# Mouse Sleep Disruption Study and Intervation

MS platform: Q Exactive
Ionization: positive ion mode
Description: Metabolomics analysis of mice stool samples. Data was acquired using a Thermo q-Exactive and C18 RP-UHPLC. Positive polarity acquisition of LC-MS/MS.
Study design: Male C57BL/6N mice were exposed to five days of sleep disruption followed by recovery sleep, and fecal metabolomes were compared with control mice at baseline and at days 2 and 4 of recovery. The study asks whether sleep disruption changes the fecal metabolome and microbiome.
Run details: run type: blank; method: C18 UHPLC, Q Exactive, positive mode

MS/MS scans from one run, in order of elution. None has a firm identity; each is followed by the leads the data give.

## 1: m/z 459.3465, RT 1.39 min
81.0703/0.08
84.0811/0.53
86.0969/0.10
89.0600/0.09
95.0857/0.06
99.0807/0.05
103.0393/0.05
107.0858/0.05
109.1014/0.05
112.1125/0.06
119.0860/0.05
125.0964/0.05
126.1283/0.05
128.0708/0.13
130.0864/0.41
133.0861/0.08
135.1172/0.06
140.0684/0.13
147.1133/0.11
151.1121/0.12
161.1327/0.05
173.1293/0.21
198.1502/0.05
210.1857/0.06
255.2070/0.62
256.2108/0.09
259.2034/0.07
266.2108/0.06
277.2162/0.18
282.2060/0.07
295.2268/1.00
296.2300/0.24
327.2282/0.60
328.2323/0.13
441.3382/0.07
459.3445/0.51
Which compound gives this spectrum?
By mass alone: 135.1172 C10H15+, 126.1283 C8H16N+, 112.1125 C7H14N+, 109.1014 C8H13+, 103.0393 C4H7O3+, 95.0857 C7H11+, 89.0600 C4H9O2+, 86.0969 C5H12N+, 84.0811 C5H10N+, 81.0703 C6H9+. Possible markers: 84.0811 (lysine or pipecolate immonium).

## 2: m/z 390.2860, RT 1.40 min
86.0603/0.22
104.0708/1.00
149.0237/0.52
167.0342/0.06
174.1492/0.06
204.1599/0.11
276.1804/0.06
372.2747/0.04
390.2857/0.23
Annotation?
By mass alone: 104.0708 C4H10NO2+, 86.0603 C4H8NO+.

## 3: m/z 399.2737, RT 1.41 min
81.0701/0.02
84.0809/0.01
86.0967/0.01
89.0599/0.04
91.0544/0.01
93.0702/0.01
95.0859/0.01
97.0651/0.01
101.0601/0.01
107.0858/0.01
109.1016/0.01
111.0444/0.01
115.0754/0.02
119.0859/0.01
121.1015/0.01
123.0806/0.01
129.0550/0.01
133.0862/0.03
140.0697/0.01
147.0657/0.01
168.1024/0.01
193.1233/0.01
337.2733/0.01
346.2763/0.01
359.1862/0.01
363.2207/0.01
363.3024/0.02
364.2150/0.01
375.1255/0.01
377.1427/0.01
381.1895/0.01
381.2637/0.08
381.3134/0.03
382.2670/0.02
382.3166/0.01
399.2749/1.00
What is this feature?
Neutral losses: H2O to 381.2637. By mass alone: 121.1015 C9H13+, 119.0859 C9H11+, 109.1016 C8H13+, 107.0858 C8H11+, 95.0859 C7H11+, 93.0702 C7H9+, 91.0544 C7H7+, 89.0599 C4H9O2+, 86.0967 C5H12N+, 84.0809 C5H10N+, 81.0701 C6H9+. Possible markers: 89.0599 (polyethylene glycol unit), 84.0809 (lysine or pipecolate immonium).

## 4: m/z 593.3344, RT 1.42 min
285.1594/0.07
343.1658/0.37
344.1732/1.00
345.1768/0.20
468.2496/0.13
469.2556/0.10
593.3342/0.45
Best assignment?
C33H45N4O6+; most likely C33H44N4O6 as [M+H]+. No structure assigned.
Candidates for C33H44N4O6 [M+H]+, with the chance of each: 16% CCC1=C(C)C(Cc2[nH]c(C=C3N=C(CC4NC(=O)C(C)C4CC)C(C)=C3CCC(=O)O)c(CCC(=O)O)c2C)NC1=O (in silico) | 84% something else
Peaks: 285.1594 C17H21N2O2+ | 343.1658 C19H23N2O4+ | 344.1732 C19H24N2O4+• | 468.2496 C26H34N3O5+ (C7H11NO lost) | 593.3342 C33H45N4O6+ precursor

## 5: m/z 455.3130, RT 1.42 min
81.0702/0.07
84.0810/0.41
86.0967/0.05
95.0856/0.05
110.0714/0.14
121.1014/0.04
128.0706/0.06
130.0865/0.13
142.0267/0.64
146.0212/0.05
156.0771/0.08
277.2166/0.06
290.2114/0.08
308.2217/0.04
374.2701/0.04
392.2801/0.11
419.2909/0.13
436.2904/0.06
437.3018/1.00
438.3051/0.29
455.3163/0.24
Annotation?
Neutral losses: H2O to 437.3018, 2 H2O to 419.2909. By mass alone: 95.0856 C7H11+, 86.0967 C5H12N+, 84.0810 C5H10N+, 81.0702 C6H9+. Possible markers: 84.0810 (lysine or pipecolate immonium).

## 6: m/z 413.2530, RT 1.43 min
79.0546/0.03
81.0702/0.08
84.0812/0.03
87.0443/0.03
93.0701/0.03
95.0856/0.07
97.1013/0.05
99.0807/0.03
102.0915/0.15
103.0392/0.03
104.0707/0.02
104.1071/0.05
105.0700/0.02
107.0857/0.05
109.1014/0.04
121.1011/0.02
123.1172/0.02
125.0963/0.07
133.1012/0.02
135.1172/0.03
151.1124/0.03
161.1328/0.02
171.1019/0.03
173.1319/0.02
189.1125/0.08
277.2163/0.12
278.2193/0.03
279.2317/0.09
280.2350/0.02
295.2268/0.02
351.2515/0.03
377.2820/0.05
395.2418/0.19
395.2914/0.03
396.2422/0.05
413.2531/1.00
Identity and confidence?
Neutral losses: H2O to 395.2418. By mass alone: 161.1328 C12H17+, 151.1124 C10H15O+, 135.1172 C10H15+, 133.1012 C10H13+, 123.1172 C9H15+, 121.1011 C9H13+, 109.1014 C8H13+, 107.0857 C8H11+, 105.0700 C8H9+, 104.1071 C5H14NO+, 104.0707 C4H10NO2+, 103.0392 C4H7O3+, 97.1013 C7H13+, 95.0856 C7H11+, 93.0701 C7H9+, 87.0443 C4H7O2+, 84.0812 C5H10N+, 81.0702 C6H9+, 79.0546 C6H7+. Possible markers: 104.1071 (choline).

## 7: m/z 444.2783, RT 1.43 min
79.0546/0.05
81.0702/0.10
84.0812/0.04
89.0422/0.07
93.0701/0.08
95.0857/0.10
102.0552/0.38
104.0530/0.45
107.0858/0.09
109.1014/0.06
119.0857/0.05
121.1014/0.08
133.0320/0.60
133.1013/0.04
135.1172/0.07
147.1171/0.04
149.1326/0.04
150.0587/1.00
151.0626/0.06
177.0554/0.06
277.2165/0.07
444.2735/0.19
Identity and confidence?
Candidate ion formulas, none certain: C23H42NO5S+ 0.60. Under C23H42NO5S+: fragment formulas: 277.2165 C18H29O2+, 177.0554 C10H9O3+, 150.0587 C5H12NO2S+, 149.1326 C11H17+, 147.1171 C11H15+, 135.1172 C10H15+, 133.1013 C10H13+, 133.0320 C5H9O2S+, 121.1014 C9H13+, 119.0857 C9H11+, 109.1014 C8H13+, 107.0858 C8H11+, 104.0530 C4H10NS+, 102.0552 C4H8NO2+, 95.0857 C7H11+, 93.0701 C7H9+, 89.0422 C4H9S+, 84.0812 C5H10N+, 81.0702 C6H9+, 79.0546 C6H7+.

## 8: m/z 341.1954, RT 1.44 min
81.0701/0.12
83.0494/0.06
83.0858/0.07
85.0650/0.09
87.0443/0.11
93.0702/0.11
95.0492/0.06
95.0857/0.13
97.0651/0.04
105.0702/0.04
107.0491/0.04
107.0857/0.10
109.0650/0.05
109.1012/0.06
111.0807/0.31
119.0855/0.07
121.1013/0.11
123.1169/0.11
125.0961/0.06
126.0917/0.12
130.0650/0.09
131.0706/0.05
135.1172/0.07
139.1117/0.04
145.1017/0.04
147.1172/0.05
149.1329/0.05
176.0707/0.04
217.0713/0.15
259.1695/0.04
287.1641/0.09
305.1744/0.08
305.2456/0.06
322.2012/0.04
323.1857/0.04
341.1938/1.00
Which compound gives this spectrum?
Neutral losses: H2O to 323.1857, 2 H2O to 305.1744, 3 H2O to 287.1641. By mass alone: 149.1329 C11H17+, 147.1172 C11H15+, 145.1017 C11H13+, 135.1172 C10H15+, 130.0650 C9H8N+, 123.1169 C9H15+, 121.1013 C9H13+, 119.0855 C9H11+, 109.1012 C8H13+, 107.0857 C8H11+, 105.0702 C8H9+, 95.0857 C7H11+, 93.0702 C7H9+, 87.0443 C4H7O2+, 83.0858 C6H11+, 81.0701 C6H9+. Possible markers: 130.0650 (indole methylene).

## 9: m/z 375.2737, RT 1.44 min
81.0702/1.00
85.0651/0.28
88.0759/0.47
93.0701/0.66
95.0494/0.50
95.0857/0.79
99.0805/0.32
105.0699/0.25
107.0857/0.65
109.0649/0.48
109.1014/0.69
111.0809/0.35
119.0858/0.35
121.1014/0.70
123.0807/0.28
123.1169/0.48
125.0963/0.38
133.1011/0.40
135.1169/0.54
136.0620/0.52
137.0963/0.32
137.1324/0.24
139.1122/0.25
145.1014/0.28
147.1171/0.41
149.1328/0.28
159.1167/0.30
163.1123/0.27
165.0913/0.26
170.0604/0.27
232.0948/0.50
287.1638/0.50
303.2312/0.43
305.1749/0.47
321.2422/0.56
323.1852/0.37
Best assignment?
C20H39O6+; most likely C20H38O6 as [M+H]+. No structure assigned.
Peaks: 81.0702 C6H9+ | 85.0651 C5H9O+ | 93.0701 C7H9+ | 95.0494 C6H7O+ | 95.0857 C7H11+ | 99.0805 C6H11O+ | 105.0699 C8H9+ | 107.0857 C8H11+ | 109.0649 C7H9O+ | 109.1014 C8H13+ | 111.0809 C7H11O+ | 119.0858 C9H11+ | 121.1014 C9H13+ | 123.0807 C8H11O+ | 123.1169 C9H15+ | 125.0963 C8H13O+ | 133.1011 C10H13+ | 135.1169 C10H15+ | 137.0963 C9H13O+ | 137.1324 C10H17+ | 139.1122 C9H15O+ | 145.1014 C11H13+ | 147.1171 C11H15+ | 149.1328 C11H17+ | 159.1167 C12H15+ | 163.1123 C11H15O+ | 165.0913 C10H13O2+ | 303.2312 C20H31O2+ (H8O4 lost) | 321.2422 C20H33O3+ (3 H2O lost)

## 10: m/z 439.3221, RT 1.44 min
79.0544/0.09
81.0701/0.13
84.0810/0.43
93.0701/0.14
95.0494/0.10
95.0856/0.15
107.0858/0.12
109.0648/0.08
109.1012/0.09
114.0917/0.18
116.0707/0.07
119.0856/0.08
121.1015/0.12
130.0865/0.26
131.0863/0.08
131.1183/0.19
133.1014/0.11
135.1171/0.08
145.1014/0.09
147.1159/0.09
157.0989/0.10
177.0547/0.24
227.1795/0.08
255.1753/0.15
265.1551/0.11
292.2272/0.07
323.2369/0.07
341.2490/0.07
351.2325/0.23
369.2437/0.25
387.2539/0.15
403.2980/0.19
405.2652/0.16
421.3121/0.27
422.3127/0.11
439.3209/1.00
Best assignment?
Neutral losses: H2O to 421.3121. By mass alone: 145.1014 C11H13+, 135.1171 C10H15+, 133.1014 C10H13+, 131.0863 C10H11+, 121.1015 C9H13+, 119.0856 C9H11+, 116.0707 C5H10NO2+, 109.1012 C8H13+, 107.0858 C8H11+, 95.0856 C7H11+, 93.0701 C7H9+, 84.0810 C5H10N+, 81.0701 C6H9+, 79.0544 C6H7+. Possible markers: 84.0810 (lysine or pipecolate immonium).

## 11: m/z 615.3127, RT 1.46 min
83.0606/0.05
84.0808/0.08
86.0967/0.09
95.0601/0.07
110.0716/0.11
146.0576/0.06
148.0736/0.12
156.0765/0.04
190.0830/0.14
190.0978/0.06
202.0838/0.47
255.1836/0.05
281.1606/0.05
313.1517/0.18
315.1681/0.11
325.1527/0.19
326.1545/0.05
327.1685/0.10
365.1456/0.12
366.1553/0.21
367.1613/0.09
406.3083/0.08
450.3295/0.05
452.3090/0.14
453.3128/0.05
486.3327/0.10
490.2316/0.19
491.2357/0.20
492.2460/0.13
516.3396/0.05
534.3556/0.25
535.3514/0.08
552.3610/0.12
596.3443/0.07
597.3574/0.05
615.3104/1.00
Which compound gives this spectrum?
By mass alone: 156.0765 C6H10N3O2+, 95.0601 C5H7N2+, 86.0967 C5H12N+, 84.0808 C5H10N+, 83.0606 C4H7N2+. Possible markers: 86.0967 (leucine or isoleucine immonium), 84.0808 (lysine or pipecolate immonium).

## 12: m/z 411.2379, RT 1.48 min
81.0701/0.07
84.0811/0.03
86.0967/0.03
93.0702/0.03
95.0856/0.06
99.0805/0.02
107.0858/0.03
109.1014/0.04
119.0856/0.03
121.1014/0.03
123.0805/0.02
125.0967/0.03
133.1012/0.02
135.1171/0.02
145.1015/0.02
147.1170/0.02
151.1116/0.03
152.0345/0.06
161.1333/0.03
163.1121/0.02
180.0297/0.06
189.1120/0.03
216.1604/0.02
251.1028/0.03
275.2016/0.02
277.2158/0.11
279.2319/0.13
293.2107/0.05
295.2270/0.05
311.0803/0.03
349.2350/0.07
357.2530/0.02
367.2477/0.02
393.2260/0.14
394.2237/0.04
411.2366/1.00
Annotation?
Neutral losses: CO2 to 367.2477. By mass alone: 161.1333 C12H17+, 147.1170 C11H15+, 145.1015 C11H13+, 135.1171 C10H15+, 133.1012 C10H13+, 125.0967 C8H13O+, 121.1014 C9H13+, 119.0856 C9H11+, 109.1014 C8H13+, 107.0858 C8H11+, 95.0856 C7H11+, 93.0702 C7H9+, 86.0967 C5H12N+, 84.0811 C5H10N+, 81.0701 C6H9+. Possible markers: 86.0967 (leucine or isoleucine immonium), 84.0811 (lysine or pipecolate immonium).

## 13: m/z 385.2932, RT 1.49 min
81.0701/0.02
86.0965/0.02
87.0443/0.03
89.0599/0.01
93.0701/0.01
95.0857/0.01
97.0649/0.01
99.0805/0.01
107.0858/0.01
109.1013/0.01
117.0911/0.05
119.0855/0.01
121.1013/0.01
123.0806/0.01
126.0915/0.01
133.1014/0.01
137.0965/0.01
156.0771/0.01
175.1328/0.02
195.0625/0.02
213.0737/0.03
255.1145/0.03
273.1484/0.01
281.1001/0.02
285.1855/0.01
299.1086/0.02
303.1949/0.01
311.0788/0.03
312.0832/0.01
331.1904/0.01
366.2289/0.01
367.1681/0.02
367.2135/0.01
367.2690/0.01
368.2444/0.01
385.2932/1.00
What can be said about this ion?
By mass alone: 133.1014 C10H13+, 121.1013 C9H13+, 119.0855 C9H11+, 109.1013 C8H13+, 107.0858 C8H11+, 95.0857 C7H11+, 93.0701 C7H9+, 89.0599 C4H9O2+, 87.0443 C4H7O2+, 86.0965 C5H12N+, 81.0701 C6H9+. Possible markers: 89.0599 (polyethylene glycol unit), 86.0965 (leucine or isoleucine immonium).

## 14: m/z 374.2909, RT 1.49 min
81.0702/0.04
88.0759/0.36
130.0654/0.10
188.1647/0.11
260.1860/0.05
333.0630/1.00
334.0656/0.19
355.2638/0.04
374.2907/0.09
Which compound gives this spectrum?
By mass alone: 130.0654 C9H8N+, 88.0759 C4H10NO+.

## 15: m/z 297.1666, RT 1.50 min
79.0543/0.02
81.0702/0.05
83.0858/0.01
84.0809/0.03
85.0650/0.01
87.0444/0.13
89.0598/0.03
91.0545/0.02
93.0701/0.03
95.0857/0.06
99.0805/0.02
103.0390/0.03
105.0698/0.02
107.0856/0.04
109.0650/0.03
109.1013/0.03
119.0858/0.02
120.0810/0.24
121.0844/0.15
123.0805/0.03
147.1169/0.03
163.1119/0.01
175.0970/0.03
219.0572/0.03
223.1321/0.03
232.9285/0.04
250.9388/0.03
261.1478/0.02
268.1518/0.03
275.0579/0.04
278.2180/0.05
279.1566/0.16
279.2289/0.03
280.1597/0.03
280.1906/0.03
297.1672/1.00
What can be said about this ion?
Neutral losses: H2O to 279.1566. By mass alone: 147.1169 C11H15+, 119.0858 C9H11+, 109.1013 C8H13+, 107.0856 C8H11+, 105.0698 C8H9+, 103.0390 C4H7O3+, 95.0857 C7H11+, 93.0701 C7H9+, 91.0545 C7H7+, 89.0598 C4H9O2+, 87.0444 C4H7O2+, 84.0809 C5H10N+, 83.0858 C6H11+, 81.0702 C6H9+, 79.0543 C6H7+.

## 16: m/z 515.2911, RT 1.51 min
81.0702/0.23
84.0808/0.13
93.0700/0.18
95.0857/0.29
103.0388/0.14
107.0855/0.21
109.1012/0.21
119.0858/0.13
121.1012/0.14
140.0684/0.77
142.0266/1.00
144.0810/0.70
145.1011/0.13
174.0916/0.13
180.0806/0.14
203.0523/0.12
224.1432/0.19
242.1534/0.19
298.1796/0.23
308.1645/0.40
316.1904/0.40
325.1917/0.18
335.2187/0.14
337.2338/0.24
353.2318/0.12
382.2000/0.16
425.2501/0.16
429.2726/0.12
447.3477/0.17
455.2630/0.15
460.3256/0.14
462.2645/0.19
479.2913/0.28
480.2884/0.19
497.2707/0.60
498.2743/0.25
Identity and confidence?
By mass alone: 145.1011 C11H13+, 144.0810 C10H10N+, 121.1012 C9H13+, 119.0858 C9H11+, 109.1012 C8H13+, 107.0855 C8H11+, 103.0388 C4H7O3+, 95.0857 C7H11+, 93.0700 C7H9+, 84.0808 C5H10N+, 81.0702 C6H9+.
